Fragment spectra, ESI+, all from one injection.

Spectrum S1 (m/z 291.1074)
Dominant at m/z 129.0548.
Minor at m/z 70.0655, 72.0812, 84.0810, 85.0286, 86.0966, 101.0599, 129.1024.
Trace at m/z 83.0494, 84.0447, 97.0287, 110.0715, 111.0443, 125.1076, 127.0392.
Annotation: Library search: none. No confident formula. Precursor loses C6H10O5 to 129.0548. Small ions: 129.1024 C6H13N2O+, 129.0548 C6H9O3+, 101.0599 C5H9O2+, 86.0966 C5H12N+, 85.0286 C4H5O2+, 84.0810 C5H10N+, 72.0812 C4H10N+, 70.0655 C4H8N+. Eluted at 7.3 min.

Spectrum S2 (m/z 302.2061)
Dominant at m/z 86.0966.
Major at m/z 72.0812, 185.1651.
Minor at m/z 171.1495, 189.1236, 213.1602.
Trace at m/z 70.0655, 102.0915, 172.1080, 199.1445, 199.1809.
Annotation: Tentatively Ile-Val-Ala, CCC(C)C(N)C(=O)NC(C(=O)NC(C)C(=O)O)C(C)C or a related isomer (C14H27N3O4, [M+H]+). (p = 0.51). Eluted at 7.5 min.
Ranked candidates for C14H27N3O4 [M+H]+: Ile-Val-Ala, CCC(C)C(N)C(=O)NC(C(=O)NC(C)C(=O)O)C(C)C (0.14); Val-Ile-Ala, CCC(C)C(NC(=O)C(N)C(C)C)C(=O)NC(C)C(=O)O (0.04); Leu-Val-Ala, CC(C)CC(N)C(=O)NC(C(=O)NC(C)C(=O)O)C(C)C (0.03); other (0.79)
Peak assignments: 70.0655 C4H8N+; 72.0812 C4H10N+; 86.0966 C5H12N+; 171.1495 C9H19N2O+; 185.1651 C10H21N2O+; 189.1236 C8H17N2O3+; 199.1445 C10H19N2O2+; 199.1809 C11H23N2O+; 213.1602 C11H21N2O2+ (loss of C3H7NO2)

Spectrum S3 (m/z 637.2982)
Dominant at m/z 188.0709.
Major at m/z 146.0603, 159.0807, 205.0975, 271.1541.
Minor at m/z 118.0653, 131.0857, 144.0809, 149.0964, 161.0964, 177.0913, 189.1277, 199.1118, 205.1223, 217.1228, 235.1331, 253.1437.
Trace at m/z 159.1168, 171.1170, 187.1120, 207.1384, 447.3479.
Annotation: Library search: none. Tentative formulas, best first: C31H45N2O12+ (score 0.10, explains 100%). Small ions: 149.0964 C10H13O+, 144.0809 C10H10N+, 131.0857 C10H11+, 118.0653 C8H8N+. Eluted at 7.6 min.

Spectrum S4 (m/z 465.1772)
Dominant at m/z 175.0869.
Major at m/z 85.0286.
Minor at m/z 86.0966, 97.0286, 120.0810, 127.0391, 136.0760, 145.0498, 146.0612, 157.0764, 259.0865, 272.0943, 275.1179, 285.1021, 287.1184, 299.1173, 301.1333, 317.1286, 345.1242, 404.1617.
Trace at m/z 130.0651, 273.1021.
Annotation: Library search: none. Tentative formulas, best first: C24H25N4O6+ (score 0.32, explains 95%). Small ions: 157.0764 C10H9N2+, 145.0498 C6H9O4+, 136.0760 C8H10NO+, 127.0391 C6H7O3+, 120.0810 C8H10N+, 97.0286 C5H5O2+, 86.0966 C5H12N+, 85.0286 C4H5O2+. Eluted at 8.2 min.

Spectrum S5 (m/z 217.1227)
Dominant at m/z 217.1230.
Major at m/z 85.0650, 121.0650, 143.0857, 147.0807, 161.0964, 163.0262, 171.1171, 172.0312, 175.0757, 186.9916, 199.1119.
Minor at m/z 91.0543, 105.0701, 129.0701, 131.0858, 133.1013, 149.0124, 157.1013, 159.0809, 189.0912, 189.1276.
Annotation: Composition C14H17O2+; not identified further. (p = 1.00). Eluted at 8.9 min.
Peak assignments: 85.0650 C5H9O+; 91.0543 C7H7+; 105.0701 C8H9+; 121.0650 C8H9O+ (loss of C6H8O); 129.0701 C10H9+ (loss of C4H8O2); 131.0858 C10H11+ (loss of C4H6O2); 133.1013 C10H13+ (loss of C4H4O2); 143.0857 C11H11+ (loss of C3H6O2); 147.0807 C10H11O+ (loss of C4H6O); 157.1013 C12H13+ (loss of C2H4O2); 159.0809 C11H11O+ (loss of C3H6O); 161.0964 C11H13O+ (loss of C3H4O); 171.1171 C13H15+ (loss of CH2O2); 175.0757 C11H11O2+ (loss of C3H6); 189.0912 C12H13O2+ (loss of C2H4); 189.1276 C13H17O+ (loss of CO); 199.1119 C14H15O+ (loss of H2O); 217.1230 C14H17O2+ precursor

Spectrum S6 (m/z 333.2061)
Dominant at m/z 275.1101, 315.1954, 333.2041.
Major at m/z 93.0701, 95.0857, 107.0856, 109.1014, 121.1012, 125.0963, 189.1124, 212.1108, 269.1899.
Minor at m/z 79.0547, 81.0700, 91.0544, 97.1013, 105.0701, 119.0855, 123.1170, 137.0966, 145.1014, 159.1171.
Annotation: Likely formula C20H28O4 ([M+H]+, ion C20H29O4+). (p = 0.82). Eluted at 9.1 min.
Ranked candidates for C20H28O4 [M+H]+: CC(C)(O)c1ccc2c(c1)C(O)CC1C(C)(C(=O)O)CCCC21C (0.18); Marrubiin, CC1CC2OC(=O)C3(C)CCCC(C)(C23)C1(O)CCc1ccoc1 (0.11); other (0.71)
Peak assignments: 79.0547 C6H7+; 81.0700 C6H9+; 91.0544 C7H7+; 93.0701 C7H9+; 95.0857 C7H11+; 97.1013 C7H13+; 105.0701 C8H9+; 107.0856 C8H11+; 109.1014 C8H13+; 119.0855 C9H11+; 121.1012 C9H13+; 123.1170 C9H15+; 125.0963 C8H13O+; 137.0966 C9H13O+; 145.1014 C11H13+; 159.1171 C12H15+; 189.1124 C9H17O4+; 269.1899 C19H25O+ (loss of CH2O2 + H2O); 315.1954 C20H27O3+ (loss of H2O); 333.2041 C20H29O4+ precursor

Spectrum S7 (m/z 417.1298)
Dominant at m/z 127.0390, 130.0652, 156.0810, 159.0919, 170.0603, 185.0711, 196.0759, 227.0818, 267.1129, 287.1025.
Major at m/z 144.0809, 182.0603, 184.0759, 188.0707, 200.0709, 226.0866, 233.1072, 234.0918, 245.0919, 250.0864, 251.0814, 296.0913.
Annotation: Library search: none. Tentative formulas, best first: C20H21N2O8+ (score 0.90, explains 100%). The first would be C20H20N2O8 as [M+H]+. Under C20H21N2O8+: main product ions: 296.0913 C17H14NO4+, 287.1025 C15H15N2O4+, 267.1129 C16H15N2O2+, 251.0814 C15H11N2O2+, 250.0864 C16H12NO2+, 245.0919 C13H13N2O3+, 234.0918 C16H12NO+, 233.1072 C16H13N2+, 227.0818 C13H11N2O2+, 226.0866 C14H12NO2+, 200.0709 C12H10NO2+, 196.0759 C13H10NO+, 188.0707 C11H10NO2+, 185.0711 C11H9N2O+, 184.0759 C12H10NO+, 182.0603 C12H8NO+, 170.0603 C11H8NO+, 159.0919 C10H11N2+, 156.0810 C11H10N+, 144.0809 C10H10N+, 130.0652 C9H8N+, 127.0390 C6H7O3+. Eluted at 9.4 min.

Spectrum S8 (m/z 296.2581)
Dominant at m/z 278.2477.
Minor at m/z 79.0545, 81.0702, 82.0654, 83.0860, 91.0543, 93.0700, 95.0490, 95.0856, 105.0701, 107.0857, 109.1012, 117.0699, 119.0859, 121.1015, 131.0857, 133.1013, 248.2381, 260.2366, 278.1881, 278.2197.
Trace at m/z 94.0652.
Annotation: Likely formula C18H33NO2 ([M+H]+, ion C18H34NO2+). (p = 0.98). Eluted at 9.6 min.
Peak assignments: 79.0545 C6H7+; 81.0702 C6H9+; 82.0654 C5H8N+; 83.0860 C6H11+; 91.0543 C7H7+; 93.0700 C7H9+; 94.0652 C6H8N+; 95.0490 C6H7O+; 95.0856 C7H11+; 105.0701 C8H9+; 107.0857 C8H11+; 109.1012 C8H13+; 117.0699 C9H9+; 119.0859 C9H11+; 121.1015 C9H13+; 131.0857 C10H11+; 133.1013 C10H13+; 248.2381 C17H30N+ (loss of CH4O2); 260.2366 C18H30N+ (loss of 2 H2O); 278.2477 C18H32NO+ (loss of H2O)

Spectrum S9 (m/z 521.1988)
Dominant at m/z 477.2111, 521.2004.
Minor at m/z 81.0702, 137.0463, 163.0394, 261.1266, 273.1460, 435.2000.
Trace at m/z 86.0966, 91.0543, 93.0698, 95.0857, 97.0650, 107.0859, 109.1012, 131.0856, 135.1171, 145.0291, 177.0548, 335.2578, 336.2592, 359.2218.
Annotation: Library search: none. No confident formula. Precursor loses C3H2O3 to 435.2000. Small ions: 95.0857 C7H11+, 81.0702 C6H9+. Eluted at 9.7 min.

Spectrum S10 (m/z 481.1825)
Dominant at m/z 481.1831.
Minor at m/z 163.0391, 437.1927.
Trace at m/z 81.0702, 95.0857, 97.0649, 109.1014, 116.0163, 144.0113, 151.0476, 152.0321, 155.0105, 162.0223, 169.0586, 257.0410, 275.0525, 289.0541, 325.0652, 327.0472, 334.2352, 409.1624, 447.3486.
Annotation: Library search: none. No confident formula. Precursor loses CO2 to 437.1927. Small ions: 109.1014 C8H13+, 97.0649 C6H9O+, 95.0857 C7H11+, 81.0702 C6H9+. Eluted at 10.1 min.

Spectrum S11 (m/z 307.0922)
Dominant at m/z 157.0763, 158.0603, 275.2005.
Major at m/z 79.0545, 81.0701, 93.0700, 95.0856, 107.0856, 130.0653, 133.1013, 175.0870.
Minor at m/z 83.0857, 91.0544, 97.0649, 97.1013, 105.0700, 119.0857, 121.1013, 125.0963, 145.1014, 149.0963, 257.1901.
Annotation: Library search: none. No confident formula. Small ions: 157.0763 C10H9N2+, 149.0963 C10H13O+, 130.0653 C9H8N+, 125.0963 C8H13O+, 121.1013 C9H13+, 119.0857 C9H11+, 107.0856 C8H11+, 105.0700 C8H9+, 97.1013 C7H13+, 97.0649 C6H9O+, 95.0856 C7H11+, 93.0700 C7H9+, 91.0544 C7H7+, 83.0857 C6H11+, 81.0701 C6H9+, 79.0545 C6H7+. Eluted at 10.5 min.

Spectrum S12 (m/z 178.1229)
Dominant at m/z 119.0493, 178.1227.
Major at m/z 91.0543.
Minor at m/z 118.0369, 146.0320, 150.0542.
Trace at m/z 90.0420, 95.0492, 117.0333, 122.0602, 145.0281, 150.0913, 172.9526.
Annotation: Composition C11H16NO+; not identified further. This scan alone may not settle the call. (p = 0.98). Eluted at 10.8 min.
Ranked candidates for C11H16NO [M]+: [(E)-2-(4-hydroxyphenyl)ethenyl]-trimethylazanium, C[N+](C)(C)C=Cc1ccc(O)cc1 (0.11); trimethyl(phenacyl)azanium, C[N+](C)(C)CC(=O)c1ccccc1 (0.09); trimethyl-(4-methylbenzoyl)azanium, Cc1ccc(C(=O)[N+](C)(C)C)cc1 (0.05); (2-formylphenyl)methyl-trimethylazanium, C[N+](C)(C)Cc1ccccc1C=O (0.05); other (0.70)
Peak assignments: 91.0543 C7H7+ (loss of C4H9NO); 119.0493 C8H7O+ (loss of C3H9N); 122.0602 C7H8NO+ (loss of C4H8); 178.1227 C11H16NO+ precursor

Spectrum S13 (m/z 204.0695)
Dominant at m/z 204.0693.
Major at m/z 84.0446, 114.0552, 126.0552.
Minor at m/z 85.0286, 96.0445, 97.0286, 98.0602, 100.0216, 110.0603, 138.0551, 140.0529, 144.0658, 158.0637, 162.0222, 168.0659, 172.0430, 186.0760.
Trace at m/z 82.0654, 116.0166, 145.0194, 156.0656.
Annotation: Likely formula C8H13NO3S ([M+H]+, ion C8H14NO3S+). (p = 0.82). Eluted at 13.3 min.
Peak assignments: 82.0654 C5H8N+; 84.0446 C4H6NO+; 85.0286 C4H5O2+; 96.0445 C5H6NO+; 97.0286 C5H5O2+; 98.0602 C5H8NO+; 100.0216 C4H6NS+; 110.0603 C6H8NO+ (loss of C2H6O2S); 114.0552 C5H8NO2+ (loss of C3H6OS); 116.0166 C4H6NOS+ (loss of C4H8O2); 126.0552 C6H8NO2+ (loss of C2H6OS); 138.0551 C7H8NO2+ (loss of CH6OS); 140.0529 C7H10NS+ (loss of CH2O2 + H2O); 144.0658 C6H10NO3+ (loss of C2H4S); 156.0656 C7H10NO3+ (loss of CH4S); 158.0637 C7H12NOS+ (loss of CH2O2); 162.0222 C5H8NO3S+ (loss of C3H6); 168.0659 C8H10NO3+ (loss of H4S); 172.0430 C7H10NO2S+ (loss of CH4O); 204.0693 C8H14NO3S+ precursor

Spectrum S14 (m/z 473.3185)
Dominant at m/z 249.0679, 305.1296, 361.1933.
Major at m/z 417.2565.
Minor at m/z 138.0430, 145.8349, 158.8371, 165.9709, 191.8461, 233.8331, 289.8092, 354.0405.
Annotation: Likely formula C29H45O3P ([M+H]+, ion C29H46O3P+). (p = 0.90). Eluted at 14.8 min.
Ranked candidates for C29H45O3P [M+H]+: CC(C)(C)c1ccc(OP(C)(=O)Oc2ccc(C(C)(C)C)cc2C(C)(C)C)c(C(C)(C)C)c1 (0.25); bis(2,4-ditert-butylphenyl) methyl phosphite, COP(Oc1ccc(C(C)(C)C)cc1C(C)(C)C)Oc1ccc(C(C)(C)C)cc1C(C)(C)C (0.14); Cc1cc(C(C)(C)C)c(OP(O)Oc2ccc(C(C)(C)C)cc2C(C)(C)C)c(C(C)(C)C)c1 (0.11); other (0.50)
Peak assignments: 249.0679 C13H14O3P+; 305.1296 C17H22O3P+; 361.1933 C21H30O3P+; 417.2565 C25H38O3P+ (loss of C4H8)

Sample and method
Species: Solanum lycopersicum
MS platform: Q Exactive
Preparation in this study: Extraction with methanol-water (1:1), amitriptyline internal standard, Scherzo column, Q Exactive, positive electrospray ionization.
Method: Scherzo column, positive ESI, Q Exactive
Extract: methanol-water (1:1)
Material: Mesocarp
Dataset: Tomato Endophyte Positive Mode
Accession: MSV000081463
